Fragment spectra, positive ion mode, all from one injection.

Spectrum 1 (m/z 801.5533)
801.5481	100	precursor
784.5239	23	C48H70N3O6+ (NH3 lost)
779.5386	5
774.5617	8
728.4587	3	C44H62N3O6+ (C4H11N lost)
727.5719	2
219.1742	65	C15H23O+
-> [M+NH4]+ of C48H69N3O6; best candidate, uncertain: Irganox 3114, CC(C)(C)c1cc(Cn2c(=O)n(Cc3cc(C(C)(C)C)c(O)c(C(C)(C)C)c3)c(=O)n(Cc3cc(C(C)(C)C)c(O)c(C(C)(C)C)c3)c2=O)cc(C(C)(C)C)c1O. Likely class: Benzene and substituted derivatives. Eluted at 5.6 min.
Possible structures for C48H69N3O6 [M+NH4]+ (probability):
- Irganox 3114, CC(C)(C)c1cc(Cn2c(=O)n(Cc3cc(C(C)(C)C)c(O)c(C(C)(C)C)c3)c(=O)n(Cc3cc(C(C)(C)C)c(O)c(C(C)(C)C)c3)c2=O)cc(C(C)(C)C)c1O 0.64
- something else 0.36

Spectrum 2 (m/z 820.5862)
820.5854	100	precursor
785.5877	17
784.5840	2
185.0760	2
184.0733	30	C5H15NO4P+
-> Best ion formula, uncertain: C47H83NO8P+. Likely class: Glycerophospholipids. This scan alone may not settle the call. Eluted at 6.6 min.

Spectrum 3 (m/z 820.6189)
820.6207	100	precursor
812.6160	20
762.5999	4
184.0736	28	C5H15NO4P+
-> C48H87NO7P+; most likely C48H86NO7P as [M+H]+. No structure assigned. Eluted at 7.4 min.

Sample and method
This injection: run type: pooled QC
Data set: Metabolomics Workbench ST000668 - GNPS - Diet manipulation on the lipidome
Keywords: Metabolomics Workbench, ST000668, MS analysis
MassIVE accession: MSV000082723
